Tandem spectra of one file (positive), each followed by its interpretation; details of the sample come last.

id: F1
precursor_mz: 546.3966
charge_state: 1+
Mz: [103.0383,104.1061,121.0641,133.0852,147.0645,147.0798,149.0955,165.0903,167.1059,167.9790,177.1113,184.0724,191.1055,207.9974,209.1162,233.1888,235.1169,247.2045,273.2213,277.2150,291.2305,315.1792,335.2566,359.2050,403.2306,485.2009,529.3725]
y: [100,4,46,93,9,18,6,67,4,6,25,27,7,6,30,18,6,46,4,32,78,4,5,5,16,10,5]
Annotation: Low-mass fragments fit 149.0955 C10H13O+, 133.0852 C6H13O3+, 103.0383 C4H7O3+. Possible markers: 133.0852 (polyethylene glycol unit). No formula scored well. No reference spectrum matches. Retention 15.8 min.

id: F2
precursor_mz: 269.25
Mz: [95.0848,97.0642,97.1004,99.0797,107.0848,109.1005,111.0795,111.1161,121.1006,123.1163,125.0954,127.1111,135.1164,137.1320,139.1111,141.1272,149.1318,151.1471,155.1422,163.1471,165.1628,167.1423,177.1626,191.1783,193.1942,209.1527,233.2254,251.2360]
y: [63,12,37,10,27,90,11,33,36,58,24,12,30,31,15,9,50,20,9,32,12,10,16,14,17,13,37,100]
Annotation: No formula scored well. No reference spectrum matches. Retention 18.9 min.

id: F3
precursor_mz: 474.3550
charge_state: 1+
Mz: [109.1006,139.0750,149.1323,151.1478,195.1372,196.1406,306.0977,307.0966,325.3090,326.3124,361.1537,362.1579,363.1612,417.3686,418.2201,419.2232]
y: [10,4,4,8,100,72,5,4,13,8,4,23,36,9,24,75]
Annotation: Low-mass fragments fit 151.1478 C11H19+, 109.1006 C8H13+. No formula scored well. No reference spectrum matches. Retention 29.0 min.

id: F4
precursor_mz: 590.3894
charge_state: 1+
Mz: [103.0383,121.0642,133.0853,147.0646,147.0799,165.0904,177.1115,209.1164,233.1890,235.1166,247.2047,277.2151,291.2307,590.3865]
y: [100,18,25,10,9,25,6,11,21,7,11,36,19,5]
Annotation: Low-mass fragments fit 133.0853 C6H13O3+, 121.0642 C8H9O+, 103.0383 C4H7O3+. Possible markers: 133.0853 (polyethylene glycol unit). No formula scored well. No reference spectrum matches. Retention 15.7 min.

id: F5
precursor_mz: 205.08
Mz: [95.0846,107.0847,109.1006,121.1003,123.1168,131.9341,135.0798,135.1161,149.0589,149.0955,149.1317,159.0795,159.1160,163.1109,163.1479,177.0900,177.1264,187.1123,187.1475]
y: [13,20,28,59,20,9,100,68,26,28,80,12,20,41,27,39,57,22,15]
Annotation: No formula scored well. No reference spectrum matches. Retention 27.8 min.

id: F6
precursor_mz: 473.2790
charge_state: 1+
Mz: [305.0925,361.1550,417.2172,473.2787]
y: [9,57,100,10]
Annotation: No formula scored well. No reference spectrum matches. Retention 26.2 min.

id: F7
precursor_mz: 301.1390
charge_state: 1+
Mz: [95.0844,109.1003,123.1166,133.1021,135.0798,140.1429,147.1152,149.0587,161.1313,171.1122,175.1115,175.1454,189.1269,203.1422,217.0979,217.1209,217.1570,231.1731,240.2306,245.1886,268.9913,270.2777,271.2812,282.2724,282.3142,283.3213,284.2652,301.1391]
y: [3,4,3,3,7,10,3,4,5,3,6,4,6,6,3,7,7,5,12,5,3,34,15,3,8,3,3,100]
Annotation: Low-mass fragments fit 171.1122 C8H15N2O2+, 161.1313 C12H17+, 140.1429 C9H18N+, 135.0798 C9H11O+, 123.1166 C9H15+, 109.1003 C8H13+, 95.0844 C7H11+. No formula scored well. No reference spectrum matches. Retention 25.9 min.

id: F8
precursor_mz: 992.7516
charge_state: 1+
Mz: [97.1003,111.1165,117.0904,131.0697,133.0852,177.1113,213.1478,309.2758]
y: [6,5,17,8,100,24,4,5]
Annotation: Low-mass fragments fit 133.0852 C6H13O3+, 131.0697 C6H11O3+, 117.0904 C6H13O2+, 97.1003 C7H13+. Possible markers: 133.0852 (polyethylene glycol unit). No formula scored well. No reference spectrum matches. Retention 28.6 min.

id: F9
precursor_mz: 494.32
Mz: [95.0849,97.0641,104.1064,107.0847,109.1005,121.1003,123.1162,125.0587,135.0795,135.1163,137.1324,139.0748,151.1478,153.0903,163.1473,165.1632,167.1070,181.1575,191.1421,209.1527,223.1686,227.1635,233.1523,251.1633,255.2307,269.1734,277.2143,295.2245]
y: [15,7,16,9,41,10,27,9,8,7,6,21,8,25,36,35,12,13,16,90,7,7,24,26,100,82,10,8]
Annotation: Low-mass fragments fit 165.1632 C12H21+, 163.1473 C12H19+, 151.1478 C11H19+, 137.1324 C10H17+, 135.1163 C10H15+, 123.1162 C9H15+, 121.1003 C9H13+, 109.1005 C8H13+, 107.0847 C8H11+, 104.1064 C5H14NO+, 95.0849 C7H11+. Possible markers: 104.1064 (choline). No formula scored well. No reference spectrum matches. Retention 19.8 min.

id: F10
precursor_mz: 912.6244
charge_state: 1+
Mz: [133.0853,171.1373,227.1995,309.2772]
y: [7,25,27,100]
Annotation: Low-mass fragments fit 171.1373 C10H19O2+, 133.0853 C6H13O3+. No formula scored well. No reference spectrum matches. Retention 22.6 min.

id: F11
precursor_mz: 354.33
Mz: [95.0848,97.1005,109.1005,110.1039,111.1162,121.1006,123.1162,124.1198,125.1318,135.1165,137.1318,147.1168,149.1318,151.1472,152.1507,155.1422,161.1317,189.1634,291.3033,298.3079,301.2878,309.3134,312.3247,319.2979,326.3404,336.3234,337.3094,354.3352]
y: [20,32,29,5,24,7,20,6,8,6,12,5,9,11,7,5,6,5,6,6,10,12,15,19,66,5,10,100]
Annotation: Low-mass fragments fit 151.1472 C11H19+, 149.1318 C11H17+, 147.1168 C11H15+, 137.1318 C10H17+, 135.1165 C10H15+, 125.1318 C9H17+, 123.1162 C9H15+, 121.1006 C9H13+, 111.1162 C8H15+, 109.1005 C8H13+, 97.1005 C7H13+, 95.0848 C7H11+. No formula scored well. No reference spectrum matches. Retention 22.7 min.

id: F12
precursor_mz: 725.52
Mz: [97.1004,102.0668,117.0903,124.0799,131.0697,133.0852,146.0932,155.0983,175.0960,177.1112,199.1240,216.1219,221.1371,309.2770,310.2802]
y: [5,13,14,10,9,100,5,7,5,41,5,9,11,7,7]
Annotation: Low-mass fragments fit 133.0852 C6H13O3+, 131.0697 C6H11O3+. Possible markers: 133.0852 (polyethylene glycol unit). No formula scored well. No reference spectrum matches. Retention 25.8 min.

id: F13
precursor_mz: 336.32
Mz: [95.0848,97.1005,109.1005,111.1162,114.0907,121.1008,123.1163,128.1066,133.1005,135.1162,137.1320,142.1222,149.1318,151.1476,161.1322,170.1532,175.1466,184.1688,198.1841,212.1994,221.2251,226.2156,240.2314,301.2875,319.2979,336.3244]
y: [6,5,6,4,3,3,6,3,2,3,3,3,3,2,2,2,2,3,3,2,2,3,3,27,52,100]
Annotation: Low-mass fragments fit 135.1162 C10H15+, 128.1066 C7H14NO+, 123.1163 C9H15+, 121.1008 C9H13+, 111.1162 C8H15+, 109.1005 C8H13+, 97.1005 C7H13+, 95.0848 C7H11+. No formula scored well. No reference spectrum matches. Retention 24.7 min.

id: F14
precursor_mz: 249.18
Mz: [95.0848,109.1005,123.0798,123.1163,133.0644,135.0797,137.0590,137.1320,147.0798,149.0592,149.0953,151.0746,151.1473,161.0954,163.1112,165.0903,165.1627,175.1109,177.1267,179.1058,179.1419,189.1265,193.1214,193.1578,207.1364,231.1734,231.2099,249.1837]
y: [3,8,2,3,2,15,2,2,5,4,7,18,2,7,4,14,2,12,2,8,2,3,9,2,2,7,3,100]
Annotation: Low-mass fragments fit 165.1627 C12H21+, 151.1473 C11H19+, 123.1163 C9H15+, 109.1005 C8H13+, 95.0848 C7H11+. No formula scored well. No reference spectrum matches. Retention 16.4 min.

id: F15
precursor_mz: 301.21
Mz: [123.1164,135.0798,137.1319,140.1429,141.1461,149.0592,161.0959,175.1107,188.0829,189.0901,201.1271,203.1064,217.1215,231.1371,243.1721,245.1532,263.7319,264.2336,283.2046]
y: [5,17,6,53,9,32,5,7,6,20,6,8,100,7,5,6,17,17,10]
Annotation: Low-mass fragments fit 140.1429 C9H18N+, 137.1319 C10H17+. No formula scored well. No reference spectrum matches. Retention 15.7 min.

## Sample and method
Organism: Homo sapiens
Acquired on: LTQ Orbitrap Velos
Study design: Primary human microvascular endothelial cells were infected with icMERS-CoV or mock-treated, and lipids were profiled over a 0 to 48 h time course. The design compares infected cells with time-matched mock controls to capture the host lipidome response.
Sample: extract: MPLEx chloroform phase (lipids); material: primary human microvascular endothelial cells; treatment: icMERS-CoV infection; time: 12 h; method: lipidomics, positive mode, HSS T3 column, LTQ Orbitrap Velos
Data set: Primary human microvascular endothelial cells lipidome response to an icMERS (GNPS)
Tags: omics, lipidomics, MERS-CoV
